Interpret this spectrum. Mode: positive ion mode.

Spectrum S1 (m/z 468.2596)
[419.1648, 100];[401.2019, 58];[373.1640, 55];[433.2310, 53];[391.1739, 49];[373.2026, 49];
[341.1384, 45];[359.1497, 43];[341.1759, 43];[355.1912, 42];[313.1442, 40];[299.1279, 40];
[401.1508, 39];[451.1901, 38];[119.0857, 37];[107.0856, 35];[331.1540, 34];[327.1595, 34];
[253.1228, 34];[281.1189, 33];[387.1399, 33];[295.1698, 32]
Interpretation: Ion formula probably C24H38NO8+. RT 8.6 min.

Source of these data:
Source given for the study: Ocean Environmental Samples
Instrument: Q Exactive
Method: Q Exactive
Project: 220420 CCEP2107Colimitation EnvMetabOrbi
Tags: Ocean
Repository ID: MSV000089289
